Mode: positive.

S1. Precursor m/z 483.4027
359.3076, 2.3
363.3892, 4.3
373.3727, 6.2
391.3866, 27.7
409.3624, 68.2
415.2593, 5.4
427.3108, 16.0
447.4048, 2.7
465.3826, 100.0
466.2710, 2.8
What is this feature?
Best ion formula, uncertain: C29H55O5+. This scan alone may not settle the call. Some main peaks are unassigned, so the spectrum may be mixed. Elutes at 589 s.

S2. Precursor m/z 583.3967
219.1011, 12.5 <C13H15O3+>
235.0958, 21.4 <C13H15O4+>
289.1425, 11.5 <C17H21O4+>
291.1582, 19.7 <C17H23O4+>
301.2518, 67.3 <C21H33O+>
301.7534, 49.1
302.2545, 16.1
355.1898, 18.7 <C22H27O4+>
373.1998, 15.4 <C22H29O5+>
391.2103, 100.0 <C22H31O6+>
Identity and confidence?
Ion C36H55O6+, likely [M+H]+ of C36H54O6; structure open. This scan alone may not settle the call. Estimated probability 0.80. Elutes at 591 s.

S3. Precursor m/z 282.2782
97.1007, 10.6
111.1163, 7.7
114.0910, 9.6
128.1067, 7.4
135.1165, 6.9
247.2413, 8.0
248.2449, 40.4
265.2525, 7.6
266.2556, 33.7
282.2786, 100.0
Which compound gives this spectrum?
Ion formula C18H36NO+; adduct and structure open. Elutes at 585 s.

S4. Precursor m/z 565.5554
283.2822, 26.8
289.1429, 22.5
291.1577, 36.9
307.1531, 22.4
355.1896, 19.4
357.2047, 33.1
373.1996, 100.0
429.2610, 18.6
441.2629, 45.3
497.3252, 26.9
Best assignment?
Best ion formula, uncertain: C36H71N2O2+. What was isolated is the M+2 isotope of that ion. Elutes at 590 s.

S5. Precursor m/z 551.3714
275.1272, 15.3 <C16H19O4+>
293.1377, 60.1 <C16H21O5+>
339.1944, 18.9 <C22H27O3+>
341.1738, 18.1 <C21H25O4+>
343.1895, 13.5 <C21H27O4+>
357.2049, 23.6 <C22H29O4+>
359.1842, 100.0 <C21H27O5+>
397.2363, 23.0 <C25H33O4+>
415.2470, 21.4 <C25H35O5+>
427.2467, 17.4 <C26H35O5+>
What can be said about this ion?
Ion C35H51O5+, likely [M+H]+ of C35H50O5; structure open. Estimated probability 0.72. Elutes at 575 s.

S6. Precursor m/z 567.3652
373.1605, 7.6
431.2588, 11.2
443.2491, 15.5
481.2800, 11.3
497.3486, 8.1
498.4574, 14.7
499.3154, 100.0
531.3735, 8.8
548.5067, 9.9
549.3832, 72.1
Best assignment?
Best ion formula, uncertain: C35H51O6+. This scan alone may not settle the call. Some main peaks are unassigned, so the spectrum may be mixed. Elutes at 598 s.

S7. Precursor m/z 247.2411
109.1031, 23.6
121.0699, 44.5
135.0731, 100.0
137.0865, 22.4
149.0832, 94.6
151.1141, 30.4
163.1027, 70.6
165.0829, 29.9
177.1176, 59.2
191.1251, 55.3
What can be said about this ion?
Ion formula C18H31+; adduct and structure open. This scan alone may not settle the call. Some main peaks are unassigned, so the spectrum may be mixed. Elutes at 589 s.

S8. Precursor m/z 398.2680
200.0050, 4.4
308.3077, 2.5
380.2333, 100.0 <C25H32O3+•>
381.2125, 13.5
What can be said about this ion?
Best ion formula, uncertain: C25H36NO3+. Estimated probability 0.52. Elutes at 577 s.

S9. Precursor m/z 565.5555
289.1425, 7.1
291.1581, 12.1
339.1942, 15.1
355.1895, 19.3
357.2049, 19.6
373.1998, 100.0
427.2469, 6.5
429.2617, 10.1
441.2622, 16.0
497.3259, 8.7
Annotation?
Best ion formula, uncertain: C36H71N2O2+. What was isolated is the M+2 isotope of that ion. Elutes at 600 s.

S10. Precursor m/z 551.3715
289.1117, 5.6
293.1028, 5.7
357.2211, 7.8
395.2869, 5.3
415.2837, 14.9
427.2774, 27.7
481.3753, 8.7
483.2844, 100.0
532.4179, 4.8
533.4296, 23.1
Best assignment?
Best ion formula, uncertain: C35H51O5+. This scan alone may not settle the call. Some main peaks are unassigned, so the spectrum may be mixed. Elutes at 597 s.

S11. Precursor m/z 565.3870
235.0958, 10.5 <C13H15O4+>
283.1321, 7.4 <C18H19O3+>
289.1425, 14.2 <C17H21O4+>
291.1582, 16.3 <C17H23O4+>
301.1426, 7.0 <C18H21O4+>
339.1942, 15.4 <C22H27O3+>
355.1896, 34.7 <C22H27O4+>
357.2049, 21.6 <C22H29O4+>
373.1998, 100.0 <C22H29O5+>
441.2622, 7.0 <C27H37O5+>
Which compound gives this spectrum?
Best ion formula, uncertain: C36H53O5+. Likely class: Prenol lipids. Estimated probability 0.88. Elutes at 581 s.

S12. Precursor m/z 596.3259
151.1113, 10.1 <C10H15O+>
152.1147, 2.4
216.0140, 5.3 <C7H6NO7+>
217.0172, 3.2 <C4H9O10+>
218.0095, 9.1
223.2049, 11.3 <C15H27O+>
224.2083, 3.6
361.3097, 2.4 <C24H41O2+>
578.3164, 3.7 <C27H48NO12+ loss of H2O>
596.3270, 100.0 <precursor>
Which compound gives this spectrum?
Best ion formula, uncertain: C27H50NO13+. Estimated probability 0.54. Elutes at 595 s.

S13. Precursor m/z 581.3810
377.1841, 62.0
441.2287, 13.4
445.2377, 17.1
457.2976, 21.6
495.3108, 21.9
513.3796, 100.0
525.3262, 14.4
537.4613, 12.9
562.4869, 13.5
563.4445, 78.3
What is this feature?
Best ion formula, uncertain: C36H53O6+. This scan alone may not settle the call. Some main peaks are unassigned, so the spectrum may be mixed. Elutes at 573 s.

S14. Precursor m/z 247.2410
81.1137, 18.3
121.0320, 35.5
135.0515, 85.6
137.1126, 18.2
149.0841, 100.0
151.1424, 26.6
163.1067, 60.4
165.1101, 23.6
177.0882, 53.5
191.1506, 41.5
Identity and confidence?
Ion formula C18H31+; adduct and structure open. This scan alone may not settle the call. Some main peaks are unassigned, so the spectrum may be mixed. Elutes at 598 s.

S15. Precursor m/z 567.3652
135.1165, 41.8 <C10H15+>
277.1422, 100.0 <C16H21O4+>
355.1901, 40.0 <C22H27O4+>
357.1711, 38.2
373.1994, 82.7 <C22H29O5+>
374.2034, 48.0
375.1804, 97.3 <C21H27O6+>
443.2407, 52.3 <C26H35O6+>
481.2931, 46.4 <C30H41O5+ loss of C5H10O>
499.3035, 40.0 <C30H43O6+ loss of C5H8>
Identity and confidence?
Ion C35H51O6+, likely [M+H]+ of C35H50O6; structure open. Estimated probability 0.73. Elutes at 598 s.

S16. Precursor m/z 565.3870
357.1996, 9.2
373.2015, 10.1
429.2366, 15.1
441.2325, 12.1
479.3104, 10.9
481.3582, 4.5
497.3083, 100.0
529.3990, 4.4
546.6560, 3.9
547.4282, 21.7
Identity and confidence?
Best ion formula, uncertain: C36H53O5+. This scan alone may not settle the call. Some main peaks are unassigned, so the spectrum may be mixed. Elutes at 581 s.

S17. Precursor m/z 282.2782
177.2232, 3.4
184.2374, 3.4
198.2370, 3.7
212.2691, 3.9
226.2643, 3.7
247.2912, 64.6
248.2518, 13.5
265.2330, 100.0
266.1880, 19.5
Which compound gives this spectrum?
Best ion formula, uncertain: C18H36NO+. Some main peaks are unassigned, so the spectrum may be mixed. Elutes at 585 s.

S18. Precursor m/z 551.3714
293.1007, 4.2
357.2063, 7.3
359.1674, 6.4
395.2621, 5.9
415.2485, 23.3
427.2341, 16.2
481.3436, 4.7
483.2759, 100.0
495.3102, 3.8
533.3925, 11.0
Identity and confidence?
Best ion formula, uncertain: C35H51O5+. This scan alone may not settle the call. Some main peaks are unassigned, so the spectrum may be mixed. Elutes at 575 s.

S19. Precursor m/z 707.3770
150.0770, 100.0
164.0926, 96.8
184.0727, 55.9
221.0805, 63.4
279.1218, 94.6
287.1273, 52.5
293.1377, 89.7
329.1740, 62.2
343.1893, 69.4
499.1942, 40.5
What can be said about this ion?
By mass alone: 150.0770 C6H8N5+. Elutes at 583 s.

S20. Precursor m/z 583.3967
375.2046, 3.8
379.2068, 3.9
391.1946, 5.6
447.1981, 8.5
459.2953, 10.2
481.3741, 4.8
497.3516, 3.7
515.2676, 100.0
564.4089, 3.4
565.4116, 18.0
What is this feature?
Ion formula C36H55O6+; adduct and structure open. This scan alone may not settle the call. Some main peaks are unassigned, so the spectrum may be mixed. Elutes at 600 s.

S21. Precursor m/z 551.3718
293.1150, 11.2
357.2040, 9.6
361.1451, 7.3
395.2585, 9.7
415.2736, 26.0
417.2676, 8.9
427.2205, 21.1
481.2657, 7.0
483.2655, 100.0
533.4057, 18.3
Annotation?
Best ion formula, uncertain: C35H51O5+. This scan alone may not settle the call. Some main peaks are unassigned, so the spectrum may be mixed. Elutes at 585 s.

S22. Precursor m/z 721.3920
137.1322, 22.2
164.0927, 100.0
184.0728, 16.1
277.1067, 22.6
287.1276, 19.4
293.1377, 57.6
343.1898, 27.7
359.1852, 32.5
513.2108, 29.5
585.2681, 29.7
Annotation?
By mass alone: 137.1322 C10H17+. Elutes at 574 s.

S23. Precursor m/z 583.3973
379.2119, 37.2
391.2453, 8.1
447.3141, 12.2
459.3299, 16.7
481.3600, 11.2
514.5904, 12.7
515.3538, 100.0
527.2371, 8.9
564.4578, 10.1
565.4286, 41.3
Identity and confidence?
Ion formula C36H55O6+; adduct and structure open. This scan alone may not settle the call. Elutes at 582 s.

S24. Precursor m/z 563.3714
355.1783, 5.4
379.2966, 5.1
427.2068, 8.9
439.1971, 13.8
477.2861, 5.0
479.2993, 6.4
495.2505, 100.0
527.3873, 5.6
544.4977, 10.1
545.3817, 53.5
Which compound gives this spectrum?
Best ion formula, uncertain: C36H51O5+. Another ion of the same compound would help confirm this. Some main peaks are unassigned, so the spectrum may be mixed. Elutes at 576 s.

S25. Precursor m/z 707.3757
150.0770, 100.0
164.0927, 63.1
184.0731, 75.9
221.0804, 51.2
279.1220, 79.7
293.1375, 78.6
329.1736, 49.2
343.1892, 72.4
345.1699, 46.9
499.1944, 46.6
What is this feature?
By mass alone: 150.0770 C6H8N5+. Elutes at 593 s.

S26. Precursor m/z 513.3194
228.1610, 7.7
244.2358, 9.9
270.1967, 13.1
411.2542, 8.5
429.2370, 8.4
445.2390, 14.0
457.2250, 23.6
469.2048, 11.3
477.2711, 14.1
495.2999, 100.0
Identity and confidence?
Ion formula C31H45O6+; adduct and structure open. This scan alone may not settle the call. Some main peaks are unassigned, so the spectrum may be mixed. Elutes at 572 s.

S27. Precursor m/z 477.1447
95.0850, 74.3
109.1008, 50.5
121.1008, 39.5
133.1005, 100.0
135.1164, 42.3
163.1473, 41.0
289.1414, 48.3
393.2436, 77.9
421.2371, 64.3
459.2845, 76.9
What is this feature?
By mass alone: 163.1473 C12H19+, 135.1164 C10H15+, 133.1005 C10H13+, 121.1008 C9H13+, 109.1008 C8H13+, 95.0850 C7H11+. Elutes at 579 s.

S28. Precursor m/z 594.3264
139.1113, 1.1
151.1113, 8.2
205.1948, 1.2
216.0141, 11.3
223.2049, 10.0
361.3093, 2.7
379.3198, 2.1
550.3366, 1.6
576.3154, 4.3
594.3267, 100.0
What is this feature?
Mass differences fit H2O to 576.3154, CO2 to 550.3366. Candidate ion formulas, none certain: C31H48NO10+, score 0.82. Under C31H48NO10+: peaks explained: 576.3154 C31H46NO9+, 550.3366 C30H48NO8+, 379.3198 C24H43O3+, 361.3093 C24H41O2+, 223.2049 C15H27O+, 216.0141 C7H6NO7+, 205.1948 C15H25+, 151.1113 C10H15O+, 139.1113 C9H15O+. Elutes at 601 s.

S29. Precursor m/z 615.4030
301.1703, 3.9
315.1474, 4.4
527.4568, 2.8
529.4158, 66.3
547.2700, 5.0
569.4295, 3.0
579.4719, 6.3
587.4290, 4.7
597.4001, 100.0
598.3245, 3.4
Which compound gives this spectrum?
Best ion formula, uncertain: C40H55O5+. This scan alone may not settle the call. Elutes at 601 s.

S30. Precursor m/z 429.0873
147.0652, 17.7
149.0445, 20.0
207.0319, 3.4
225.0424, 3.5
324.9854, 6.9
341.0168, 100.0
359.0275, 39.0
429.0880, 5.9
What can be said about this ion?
Reads as siloxane background ion. Estimated probability 0.95. Elutes at 583 s.

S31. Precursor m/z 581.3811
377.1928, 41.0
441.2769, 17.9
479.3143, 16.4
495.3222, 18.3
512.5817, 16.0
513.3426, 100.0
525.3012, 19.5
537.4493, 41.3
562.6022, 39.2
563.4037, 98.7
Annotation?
Best ion formula, uncertain: C36H53O6+. This scan alone may not settle the call. Some main peaks are unassigned, so the spectrum may be mixed. Elutes at 597 s.

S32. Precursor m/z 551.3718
275.1272, 20.4 <C16H19O4+>
293.1378, 100.0 <C16H21O5+>
339.1945, 13.3 <C22H27O3+>
341.1740, 12.5 <C21H25O4+>
343.1897, 13.4 <C21H27O4+>
357.2052, 19.2 <C22H29O4+>
359.1844, 52.3 <C21H27O5+>
397.2366, 22.3 <C25H33O4+>
415.2471, 20.0 <C25H35O5+>
427.2469, 12.5 <C26H35O5+>
Best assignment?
Best ion formula, uncertain: C35H51O5+. Estimated probability 0.76. Elutes at 584 s.

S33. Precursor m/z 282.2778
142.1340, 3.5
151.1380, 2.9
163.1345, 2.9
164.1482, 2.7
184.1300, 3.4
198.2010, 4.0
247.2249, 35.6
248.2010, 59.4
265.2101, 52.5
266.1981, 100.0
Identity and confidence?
Best ion formula, uncertain: C18H36NO+. Some main peaks are unassigned, so the spectrum may be mixed. Elutes at 594 s.

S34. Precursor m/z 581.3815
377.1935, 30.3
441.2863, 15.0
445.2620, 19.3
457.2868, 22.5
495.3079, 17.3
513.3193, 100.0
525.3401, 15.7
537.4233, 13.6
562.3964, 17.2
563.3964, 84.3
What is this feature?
Best ion formula, uncertain: C36H53O6+. This scan alone may not settle the call. Elutes at 584 s.

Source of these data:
Source given for the study: soil microbial community
Instrument: LTQ Orbitrap Velos Pro
Method: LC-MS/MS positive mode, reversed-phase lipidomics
Material: arid grassland soil
Time: 0 min after wet-up
Treatment: dry soil, no rewetting
Data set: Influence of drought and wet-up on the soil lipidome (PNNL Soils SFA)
Tags: soil lipidomics, drought, wet-up
